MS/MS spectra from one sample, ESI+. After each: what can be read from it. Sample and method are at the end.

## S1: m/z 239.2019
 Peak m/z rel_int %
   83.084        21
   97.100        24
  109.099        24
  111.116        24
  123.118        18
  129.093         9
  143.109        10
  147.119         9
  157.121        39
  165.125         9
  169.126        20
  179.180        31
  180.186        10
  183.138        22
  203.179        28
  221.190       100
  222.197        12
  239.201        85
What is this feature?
C15H27O2+; most likely C15H26O2 as [M+H]+. No structure assigned. A better scan would help confirm this. Confidence 0.90. Observed at 490 s.
Peak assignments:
  m/z 239.201 C15H27O2+ precursor
  m/z 221.190 C15H25O+ (loss of H2O)
  m/z 203.179 C15H23+ (loss of 2 H2O)
  m/z 183.138 C11H19O2+ (loss of C4H8)
  m/z 179.180 C13H23+ (loss of C2H4O2)
  m/z 111.116 C8H15+

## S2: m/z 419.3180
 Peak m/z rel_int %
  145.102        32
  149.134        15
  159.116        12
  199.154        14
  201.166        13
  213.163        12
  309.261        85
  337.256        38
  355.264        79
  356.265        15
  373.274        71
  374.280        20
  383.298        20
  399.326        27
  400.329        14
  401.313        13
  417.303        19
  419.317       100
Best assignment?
The ion is C26H43O4+. A better scan would help confirm this. Observed at 490 s.

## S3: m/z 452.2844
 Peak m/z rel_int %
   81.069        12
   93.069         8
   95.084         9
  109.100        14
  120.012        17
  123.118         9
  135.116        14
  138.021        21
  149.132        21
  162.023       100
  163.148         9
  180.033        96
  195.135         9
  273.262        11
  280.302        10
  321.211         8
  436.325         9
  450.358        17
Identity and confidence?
[M+H]+ of C25H41NO4S; best candidate, uncertain: CC(=O)NC(CS(=O)CC=C(C)CCC=C(C)CCC=C(C)CCC=C(C)C)C(=O)O. Confidence 0.53. Observed at 491 s.
Candidates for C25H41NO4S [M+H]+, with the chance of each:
  0.53 CC(=O)NC(CS(=O)CC=C(C)CCC=C(C)CCC=C(C)CCC=C(C)C)C(=O)O
  0.47 none of these
Peak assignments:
  m/z 321.211 C16H33O4S+
  m/z 280.302 C19H38N+
  m/z 273.262 C17H37S+
  m/z 180.033 C5H10NO4S+
  m/z 163.148 C12H19+
  m/z 162.023 C5H8NO3S+
  m/z 149.132 C11H17+
  m/z 120.012 C3H6NO2S+
  m/z 81.069 C6H9+

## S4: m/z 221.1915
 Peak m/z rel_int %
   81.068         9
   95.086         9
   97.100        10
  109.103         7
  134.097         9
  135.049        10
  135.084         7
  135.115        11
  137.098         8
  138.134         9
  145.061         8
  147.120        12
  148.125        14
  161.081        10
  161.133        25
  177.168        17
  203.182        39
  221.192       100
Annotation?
Fragments with one fitting formula: 161.133 C12H17+, 95.086 C7H11+. Formula: undetermined. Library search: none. Observed at 491 s.

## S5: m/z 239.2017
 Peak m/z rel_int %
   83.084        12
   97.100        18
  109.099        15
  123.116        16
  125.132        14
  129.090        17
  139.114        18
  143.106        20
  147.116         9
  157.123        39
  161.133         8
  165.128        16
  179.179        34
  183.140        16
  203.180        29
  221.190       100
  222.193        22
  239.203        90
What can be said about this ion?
Precursor loses H2O to 221.190, 2 H2O to 203.180. Formula candidates: C15H27O2+ (score 0.93, explains 54%). Under C15H27O2+: peaks explained: 221.190 C15H25O+, 203.180 C15H23+, 179.179 C13H23+, 165.128 C11H17O+, 161.133 C12H17+, 157.123 C9H17O2+, 143.106 C8H15O2+, 129.090 C7H13O2+, 125.132 C9H17+, 123.116 C9H15+. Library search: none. Observed at 491 s.

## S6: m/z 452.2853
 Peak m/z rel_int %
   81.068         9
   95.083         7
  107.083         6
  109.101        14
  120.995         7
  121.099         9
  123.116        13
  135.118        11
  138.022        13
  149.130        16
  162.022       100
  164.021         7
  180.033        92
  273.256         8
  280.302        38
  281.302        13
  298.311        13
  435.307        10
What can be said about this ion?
Tentative composition C25H42NO4S+. A better scan would help confirm this. Confidence 0.69. Observed at 492 s.
Peak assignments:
  m/z 180.033 C5H10NO4S+
  m/z 162.022 C5H8NO3S+
  m/z 138.022 C3H8NO3S+
  m/z 135.118 C10H15+
  m/z 120.995 C3H5O3S+
  m/z 109.101 C8H13+

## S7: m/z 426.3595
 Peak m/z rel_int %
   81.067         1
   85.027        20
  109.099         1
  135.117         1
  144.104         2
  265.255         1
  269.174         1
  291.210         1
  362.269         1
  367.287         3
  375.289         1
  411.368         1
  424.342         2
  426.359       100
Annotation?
The ion is C25H48NO4+. A better scan would help confirm this. Observed at 492 s.

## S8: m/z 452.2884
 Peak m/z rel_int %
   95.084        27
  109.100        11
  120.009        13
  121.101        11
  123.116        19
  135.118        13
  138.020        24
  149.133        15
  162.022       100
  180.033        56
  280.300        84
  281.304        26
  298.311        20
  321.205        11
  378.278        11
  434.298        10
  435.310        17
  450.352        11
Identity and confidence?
Fragments with one fitting formula: 149.133 C11H17+, 123.116 C9H15+, 121.101 C9H13+. Formula: undetermined. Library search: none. Observed at 493 s.

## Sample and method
Source: Mus musculus
Instrument: maXis
Preparation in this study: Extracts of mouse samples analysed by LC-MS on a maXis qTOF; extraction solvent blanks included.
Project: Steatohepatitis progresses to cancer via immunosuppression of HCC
Tags: HCC, NAFLD, NASH
